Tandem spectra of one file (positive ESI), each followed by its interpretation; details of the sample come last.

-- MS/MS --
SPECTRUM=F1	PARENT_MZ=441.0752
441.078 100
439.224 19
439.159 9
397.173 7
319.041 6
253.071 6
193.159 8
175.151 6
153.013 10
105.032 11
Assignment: The ion is C20H18NaO10+. This ion alone may not settle the call. Eluted at 195 s.

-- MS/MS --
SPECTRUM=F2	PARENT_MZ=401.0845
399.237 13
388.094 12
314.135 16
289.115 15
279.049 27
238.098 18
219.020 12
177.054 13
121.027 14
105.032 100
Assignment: Best ion formula, uncertain: C20H17O9+. This ion alone may not settle the call. Eluted at 195 s.
Fragment ions: 105.032 C7H5O+; 177.054 C10H9O3+; 279.049 C13H11O7+ (C7H6O2 lost)

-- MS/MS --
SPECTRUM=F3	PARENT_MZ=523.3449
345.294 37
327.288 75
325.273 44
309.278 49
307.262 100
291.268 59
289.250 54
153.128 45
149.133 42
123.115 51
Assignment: Small ions: 149.133 C11H17+. Eluted at 196 s.

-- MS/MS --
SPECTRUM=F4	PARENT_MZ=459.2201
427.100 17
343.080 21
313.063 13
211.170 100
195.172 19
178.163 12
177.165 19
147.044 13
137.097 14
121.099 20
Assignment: The ion is C22H35O10+. This scan alone may not settle the call. Much of the strong signal is not assigned to this ion. Eluted at 196 s.

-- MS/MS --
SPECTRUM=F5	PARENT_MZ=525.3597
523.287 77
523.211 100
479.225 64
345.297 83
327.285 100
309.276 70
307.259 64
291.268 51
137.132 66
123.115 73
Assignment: Best ion formula, uncertain: C26H53O10+. This scan alone may not settle the call. Much of the strong signal is not assigned to this ion. Eluted at 198 s.

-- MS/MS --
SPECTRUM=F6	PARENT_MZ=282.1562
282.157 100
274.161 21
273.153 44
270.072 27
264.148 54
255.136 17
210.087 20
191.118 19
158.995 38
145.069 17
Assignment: Unassigned. Eluted at 201 s.

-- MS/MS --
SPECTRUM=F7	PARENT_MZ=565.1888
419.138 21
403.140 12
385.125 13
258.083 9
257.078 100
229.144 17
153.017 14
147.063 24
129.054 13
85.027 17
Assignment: Likely formula C27H32O13 ([M+H]+, ion C27H33O13+). Eluted at 204 s.
Possible structures for C27H32O13 [M+H]+ (probability): 10% Pinocembrin 7-rhamnosylglucoside, CC1OC(OC2C(Oc3cc(O)c4c(c3)OC(c3ccccc3)CC4=O)OC(CO)C(O)C2O)C(O)C(O)C1O; 8% CC1OC(OCC2OC(Oc3cc(O)c4c(c3)OC(c3ccccc3)CC4=O)C(O)C(O)C2O)C(O)C(O)C1O; 82% none of these
Fragment ions: 85.027 C4H5O2+; 129.054 C6H9O3+; 153.017 C7H5O4+; 229.144 C12H21O4+; 257.078 C15H13O4+; 385.125 C21H21O7+ (C6H12O6 lost); 403.140 C21H23O8+ (C6H10O5 lost)

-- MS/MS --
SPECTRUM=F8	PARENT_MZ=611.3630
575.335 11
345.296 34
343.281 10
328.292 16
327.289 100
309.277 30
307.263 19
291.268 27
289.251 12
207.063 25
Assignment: No confident match or formula. Eluted at 205 s.

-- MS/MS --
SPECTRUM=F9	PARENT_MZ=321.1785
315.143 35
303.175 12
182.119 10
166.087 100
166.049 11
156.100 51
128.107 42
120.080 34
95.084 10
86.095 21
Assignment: Likely formula C17H24N2O4 ([M+H]+, ion C17H25N2O4+). This scan alone may not settle the call. Eluted at 207 s.
Possible structures for C17H24N2O4 [M+H]+ (probability): 14% CC(=O)NC(CC(C)C)C(=O)NC(Cc1ccccc1)C(=O)O; 11% CCC(C)C(NC(C)=O)C(=O)NC(Cc1ccccc1)C(=O)O (in silico); 75% none of these
Fragment ions: 86.095 C5H12N+; 120.080 C8H10N+; 128.107 C7H14NO+ (C10H11NO3 lost); 166.049 C8H8NO3+ (C9H17NO lost); 166.087 C9H12NO2+ (C8H13NO2 lost); 182.119 C10H16NO2+ (C7H9NO2 lost)

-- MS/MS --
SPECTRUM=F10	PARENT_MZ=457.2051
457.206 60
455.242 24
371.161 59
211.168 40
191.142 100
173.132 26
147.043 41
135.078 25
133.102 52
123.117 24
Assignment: Best ion formula, uncertain: C22H33O10+. This scan alone may not settle the call. Eluted at 207 s.

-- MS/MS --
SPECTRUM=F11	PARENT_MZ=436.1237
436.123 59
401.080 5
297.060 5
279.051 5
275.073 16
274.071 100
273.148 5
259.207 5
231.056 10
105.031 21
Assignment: Likely formula C20H21NO10 ([M+H]+, ion C20H22NO10+). This scan alone may not settle the call. Eluted at 209 s.
Fragment ions: 273.148 C17H21O3+ (C3HNO7 lost); 274.071 C14H12NO5+ (C6H10O5 lost); 279.051 C13H11O7+ (C7H11NO3 lost); 297.060 C13H13O8+ (C7H9NO2 lost); 436.123 precursor

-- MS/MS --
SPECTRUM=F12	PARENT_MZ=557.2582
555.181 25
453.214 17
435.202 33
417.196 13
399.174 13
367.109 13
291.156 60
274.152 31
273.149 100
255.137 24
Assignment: Likely formula C27H40O12 ([M+H]+, ion C27H41O12+). This scan alone may not settle the call. Eluted at 209 s.
Fragment ions: 255.137 C17H19O2+; 273.149 C17H21O3+; 291.156 C17H23O4+; 417.196 C16H33O12+ (C11H8 lost); 435.202 C23H31O8+ (C4H10O4 lost); 453.214 C23H33O9+ (C4H8O3 lost)

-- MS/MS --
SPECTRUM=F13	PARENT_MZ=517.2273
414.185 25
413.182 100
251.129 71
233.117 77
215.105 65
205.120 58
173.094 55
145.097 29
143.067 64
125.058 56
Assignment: No annotation. Eluted at 210 s.

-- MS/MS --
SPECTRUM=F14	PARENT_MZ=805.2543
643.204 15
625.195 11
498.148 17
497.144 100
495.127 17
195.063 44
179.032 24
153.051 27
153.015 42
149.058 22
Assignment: Best ion formula, uncertain: C38H45O19+. Eluted at 211 s.
Fragment ions: 149.058 C9H9O2+; 495.127 C26H23O10+; 497.144 C26H25O10+; 643.204 C32H35O14+ (C6H10O5 lost)

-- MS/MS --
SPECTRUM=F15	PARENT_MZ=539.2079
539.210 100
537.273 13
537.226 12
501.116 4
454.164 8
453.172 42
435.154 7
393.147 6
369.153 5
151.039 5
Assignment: Neutral losses: C6H10O4 to 393.147. Eluted at 211 s.

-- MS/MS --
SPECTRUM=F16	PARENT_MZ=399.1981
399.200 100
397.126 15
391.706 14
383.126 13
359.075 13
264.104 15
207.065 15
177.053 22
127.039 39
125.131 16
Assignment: Best ion formula, uncertain: C18H32NaO8+. This scan alone may not settle the call. Eluted at 213 s.

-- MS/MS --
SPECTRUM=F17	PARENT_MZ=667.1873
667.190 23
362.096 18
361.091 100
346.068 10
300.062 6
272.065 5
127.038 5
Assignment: Tentatively COc1cc(-c2cc(=O)c3c(O)c(OC)c(O)c(OC)c3o2)ccc1OC1OC(COC(=O)CC(C)(O)CC(=O)O)C(O)C(O)C1O or a related isomer (C30H34O17, [M+H]+). Likely class: Flavonoids. Eluted at 214 s.
Possible structures for C30H34O17 [M+H]+ (probability): 13% COc1cc(-c2cc(=O)c3c(O)c(OC)c(OC4OC(COC(=O)CC(C)(O)CC(=O)O)C(O)C(O)C4O)c(OC)c3o2)ccc1O; 9% COc1cc(-c2cc(=O)c3c(O)c(OC)c(O)c(OC)c3o2)ccc1OC1OC(COC(=O)CC(C)(O)CC(=O)O)C(O)C(O)C1O; 7% COc1cc(-c2cc(=O)c3c(O)c(OC)c(OC4OC(COC(=O)CC(C)(O)CC(=O)O)C(O)C(O)C4O)cc3o2)cc(OC)c1O (in silico); 71% none of these
Fragment ions: 127.038 C6H7O3+; 361.091 C18H17O8+; 667.190 precursor

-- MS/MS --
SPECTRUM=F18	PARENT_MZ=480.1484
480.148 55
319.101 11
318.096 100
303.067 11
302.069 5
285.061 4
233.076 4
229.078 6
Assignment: Best ion formula, uncertain: C22H26NO11+. Eluted at 215 s.
Fragment ions: 285.061 C12H13O8+ (C10H13NO3 lost); 302.069 C8H16NO11+ (C14H10 lost); 303.067 C19H11O4+ (C3H15NO7 lost); 318.096 C16H16NO6+ (C6H10O5 lost); 480.148 precursor

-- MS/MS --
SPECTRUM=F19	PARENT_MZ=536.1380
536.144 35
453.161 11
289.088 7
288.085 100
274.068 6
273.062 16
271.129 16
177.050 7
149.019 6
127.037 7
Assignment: Likely formula C24H25NO13 ([M+H]+, ion C24H26NO13+). This scan alone may not settle the call. Eluted at 215 s.
Fragment ions: 273.062 C11H13O8+; 288.085 C15H14NO5+; 536.144 precursor

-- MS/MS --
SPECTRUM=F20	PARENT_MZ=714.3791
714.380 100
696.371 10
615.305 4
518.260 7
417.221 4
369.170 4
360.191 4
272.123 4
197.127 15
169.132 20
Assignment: Likely formula C35H51N7O9 ([M+H]+, ion C35H52N7O9+). This scan alone may not settle the call. Eluted at 216 s.
Possible structures for C35H51N7O9 [M+H]+ (probability): 17% CC(C)C1NC(=O)C2CCCN2C(=O)C(C(C)C)NC(=O)C2CCCN2C(=O)C(C(C)O)NC(=O)CNC(=O)C(Cc2ccc(O)cc2)NC1=O (in silico); 83% none of these
Fragment ions: 615.305 C31H43N4O9+ (C4H9N3 lost); 696.371 C35H50N7O8+ (H2O lost); 714.380 precursor

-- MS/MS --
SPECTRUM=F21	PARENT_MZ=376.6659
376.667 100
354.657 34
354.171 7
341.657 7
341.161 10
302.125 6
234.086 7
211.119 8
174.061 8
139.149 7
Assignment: Reads as inorganic or metal-containing ion. This scan alone may not settle the call. Eluted at 218 s.

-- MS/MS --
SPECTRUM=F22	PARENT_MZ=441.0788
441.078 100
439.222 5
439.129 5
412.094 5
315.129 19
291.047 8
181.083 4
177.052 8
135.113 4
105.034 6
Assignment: Best ion formula, uncertain: C20H18NaO10+. This scan alone may not settle the call. Eluted at 218 s.

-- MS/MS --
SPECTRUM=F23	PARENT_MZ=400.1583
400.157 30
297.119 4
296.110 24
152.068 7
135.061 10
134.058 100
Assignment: Best ion formula, uncertain: C18H26NO9+. Eluted at 222 s.
Fragment ions: 297.119 C11H21O9+ (C7H5N lost); 400.157 precursor

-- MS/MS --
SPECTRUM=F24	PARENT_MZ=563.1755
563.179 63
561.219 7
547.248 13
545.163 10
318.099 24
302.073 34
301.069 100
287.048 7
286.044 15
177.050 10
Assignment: Best ion formula, uncertain: C27H31O13+. Eluted at 223 s.
Possible structures for C27H30O13 [M+H]+ (probability): 19% Cc1ccc(-c2cc(=O)c3c(O)c(O)c(OC4OCC(O)C(O)C4OC4OCC(O)C(C)C4O)cc3o2)cc1O; 81% none of these
Fragment ions: 301.069 C16H13O6+; 545.163 C27H29O12+ (H2O lost); 563.179 precursor

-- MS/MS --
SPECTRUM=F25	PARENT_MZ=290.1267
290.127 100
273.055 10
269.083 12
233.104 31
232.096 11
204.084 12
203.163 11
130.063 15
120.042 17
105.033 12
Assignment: Best ion formula, uncertain: C18H16N3O+. This scan alone may not settle the call. Eluted at 228 s.

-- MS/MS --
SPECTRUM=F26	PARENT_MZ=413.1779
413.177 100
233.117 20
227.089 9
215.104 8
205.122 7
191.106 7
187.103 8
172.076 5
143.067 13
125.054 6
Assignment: Best ion formula, uncertain: C20H29O9+. This scan alone may not settle the call. Eluted at 230 s.

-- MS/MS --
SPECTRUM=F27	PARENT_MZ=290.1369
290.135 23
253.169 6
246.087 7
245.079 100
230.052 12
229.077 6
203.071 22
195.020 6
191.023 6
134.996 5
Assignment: Best ion formula, uncertain: C16H20NO4+. This scan alone may not settle the call. Eluted at 231 s.
Fragment ions: 203.071 C12H11O3+ (C4H9NO lost); 245.079 C14H13O4+ (C2H7N lost); 290.135 precursor

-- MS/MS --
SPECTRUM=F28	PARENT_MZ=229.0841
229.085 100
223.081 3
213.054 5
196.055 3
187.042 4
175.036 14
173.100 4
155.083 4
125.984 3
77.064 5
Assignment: The ion is C14H13O3+. This scan alone may not settle the call. Eluted at 232 s.

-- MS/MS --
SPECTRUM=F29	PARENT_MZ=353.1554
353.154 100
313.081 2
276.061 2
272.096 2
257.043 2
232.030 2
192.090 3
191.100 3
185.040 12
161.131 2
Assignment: Not annotated. Eluted at 233 s.

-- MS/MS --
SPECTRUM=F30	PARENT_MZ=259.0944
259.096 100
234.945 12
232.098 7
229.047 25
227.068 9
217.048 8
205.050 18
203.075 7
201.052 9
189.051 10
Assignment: The ion is C15H15O4+. This scan alone may not settle the call. Eluted at 234 s.

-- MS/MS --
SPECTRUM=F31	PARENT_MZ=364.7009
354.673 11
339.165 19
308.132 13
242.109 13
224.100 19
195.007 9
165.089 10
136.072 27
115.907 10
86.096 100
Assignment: Small ions: 86.096 C5H12N+. Possible markers: 86.096 (leucine or isoleucine immonium). Eluted at 236 s.

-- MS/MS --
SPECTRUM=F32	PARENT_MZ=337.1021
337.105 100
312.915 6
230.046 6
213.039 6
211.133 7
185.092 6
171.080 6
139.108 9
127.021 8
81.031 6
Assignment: Best ion formula, uncertain: C18H18NaO5+. This ion alone may not settle the call. Eluted at 242 s.

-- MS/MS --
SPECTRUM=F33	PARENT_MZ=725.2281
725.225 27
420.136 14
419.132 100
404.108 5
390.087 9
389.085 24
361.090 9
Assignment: Tentatively Natsudaidain 3-(4-O-3-hydroxy-3-methylglutaroylglucoside), COc1ccc(-c2oc3c(OC)c(OC)c(OC)c(OC)c3c(=O)c2OC2OC(CO)C(OC(=O)CC(C)(O)CC(=O)O)C(O)C2O)cc1OC or a related isomer (C33H40O18, [M+H]+). Likely class: Flavonoids. Eluted at 245 s.
Possible structures for C33H40O18 [M+H]+ (probability): 43% Natsudaidain 3-(4-O-3-hydroxy-3-methylglutaroylglucoside), COc1ccc(-c2oc3c(OC)c(OC)c(OC)c(OC)c3c(=O)c2OC2OC(CO)C(OC(=O)CC(C)(O)CC(=O)O)C(O)C2O)cc1OC; 36% COc1ccc(-c2oc3c(OC)c(OC)c(OC)c(OC)c3c(=O)c2OC2OC(COC(=O)CC(C)(O)CC(=O)O)C(O)C(O)C2O)cc1OC; 21% none of these
Fragment ions: 361.090 C18H17O8+; 389.085 C19H17O9+; 419.132 C21H23O9+; 725.225 precursor

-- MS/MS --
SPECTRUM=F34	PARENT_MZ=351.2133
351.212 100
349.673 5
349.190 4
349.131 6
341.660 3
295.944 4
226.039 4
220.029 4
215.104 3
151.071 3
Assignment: Best ion formula, uncertain: C18H32NaO5+. This ion alone may not settle the call. Eluted at 246 s.

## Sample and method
Species: Citrus sinensis
MS platform: maXis 4G
Preparation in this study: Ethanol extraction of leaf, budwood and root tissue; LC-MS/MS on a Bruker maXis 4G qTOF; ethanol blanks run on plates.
Material: Leaf
Strain: Parson Brown scion
Genotype: rootstock Sour Orange
Extract: ethanol
Health: Survivor
Disease rating: 2
Setting: orchard grove
Data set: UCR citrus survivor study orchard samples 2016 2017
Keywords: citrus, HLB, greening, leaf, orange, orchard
